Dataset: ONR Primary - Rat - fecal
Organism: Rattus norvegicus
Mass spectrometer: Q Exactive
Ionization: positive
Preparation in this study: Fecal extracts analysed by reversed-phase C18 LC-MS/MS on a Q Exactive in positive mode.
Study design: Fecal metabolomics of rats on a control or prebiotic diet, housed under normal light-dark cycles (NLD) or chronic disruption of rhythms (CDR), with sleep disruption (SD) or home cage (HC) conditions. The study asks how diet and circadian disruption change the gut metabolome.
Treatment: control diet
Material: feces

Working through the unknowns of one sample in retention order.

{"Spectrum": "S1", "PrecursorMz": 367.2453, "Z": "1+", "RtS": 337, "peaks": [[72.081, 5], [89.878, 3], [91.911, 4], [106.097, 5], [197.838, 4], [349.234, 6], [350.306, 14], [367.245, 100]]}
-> The ion is C19H36NaO5+. This scan alone may not settle the call.

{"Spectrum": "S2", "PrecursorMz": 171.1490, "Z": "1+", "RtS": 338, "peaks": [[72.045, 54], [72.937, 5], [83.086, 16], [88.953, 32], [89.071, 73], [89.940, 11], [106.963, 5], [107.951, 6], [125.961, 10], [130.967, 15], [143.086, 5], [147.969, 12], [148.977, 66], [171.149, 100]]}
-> The ion is C9H19N2O+.

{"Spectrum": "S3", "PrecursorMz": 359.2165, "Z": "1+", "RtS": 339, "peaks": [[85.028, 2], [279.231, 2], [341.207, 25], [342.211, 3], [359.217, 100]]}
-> Tentative composition C17H31N2O6+. This scan alone may not settle the call. Estimated probability 0.72.
Assigned peaks: 85.028: C4H5O2+ | 341.207: C17H29N2O5+ (loss of H2O) | 359.217: C17H31N2O6+ precursor
Chance of each structure for C17H30N2O6 [M+H]+: CC1NC(CNC(=O)CC2(CC(=O)O)CCCCC2)C(O)C(O)C1O 17% | CCC12CN3CC(CC)(CN(C1)C3C(O)C(O)C(O)C(O)CO)C2=O 4% | COC(C(=O)NC1CCCNC1=O)C(O)C(O)C(O)C=CC(C)(C)C 3% | none of these 76%

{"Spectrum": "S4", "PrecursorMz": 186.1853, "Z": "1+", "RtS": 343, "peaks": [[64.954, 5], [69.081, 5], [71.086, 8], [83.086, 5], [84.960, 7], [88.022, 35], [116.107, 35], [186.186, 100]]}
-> Ion C11H24NO+, likely [M+H]+ of C11H23NO; structure open.

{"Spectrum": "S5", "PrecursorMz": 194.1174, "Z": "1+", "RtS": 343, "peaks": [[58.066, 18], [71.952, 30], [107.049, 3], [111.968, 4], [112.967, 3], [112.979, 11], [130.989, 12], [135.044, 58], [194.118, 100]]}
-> Ion C11H16NO2+, likely [M]+ of C11H16NO2; structure open. Estimated probability 0.81.
Assigned peaks: 58.066: C3H8N+ (loss of C8H8O2) | 107.049: C7H7O+ (loss of C4H9NO) | 135.044: C8H7O2+ (loss of C3H9N) | 194.118: C11H16NO2+ precursor
Chance of each structure for C11H16NO2 [M]+: (4-carboxyphenyl)methyl-trimethylazanium, C[N+](C)(C)Cc1ccc(C(=O)O)cc1 48% | (3-carboxyphenyl)methyl-trimethylazanium, C[N+](C)(C)Cc1cccc(C(=O)O)c1 3% | none of these 49%

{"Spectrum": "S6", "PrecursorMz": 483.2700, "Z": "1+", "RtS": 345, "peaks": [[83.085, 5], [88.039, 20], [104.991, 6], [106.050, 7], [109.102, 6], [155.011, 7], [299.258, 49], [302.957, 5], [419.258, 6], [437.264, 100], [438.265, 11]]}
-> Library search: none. No confident formula. Mass differences fit CH2O2 to 437.264. Small ions: 109.102 C8H13+, 106.050 C3H8NO3+, 88.039 C3H6NO2+.

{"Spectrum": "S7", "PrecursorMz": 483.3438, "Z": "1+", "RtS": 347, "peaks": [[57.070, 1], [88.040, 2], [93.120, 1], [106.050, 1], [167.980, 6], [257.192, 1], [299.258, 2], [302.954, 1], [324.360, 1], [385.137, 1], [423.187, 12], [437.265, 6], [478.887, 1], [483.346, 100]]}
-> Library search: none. No confident formula. Small ions: 106.050 C3H8NO3+, 88.040 C3H6NO2+, 57.070 C4H9+.

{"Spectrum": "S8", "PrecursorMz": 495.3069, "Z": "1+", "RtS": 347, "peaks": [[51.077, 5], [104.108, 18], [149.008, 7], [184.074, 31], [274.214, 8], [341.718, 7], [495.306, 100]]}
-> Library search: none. Tentative formulas, best first: C26H43N2O7+ (76% of fragment height). Small ions: 104.108 C5H14NO+.
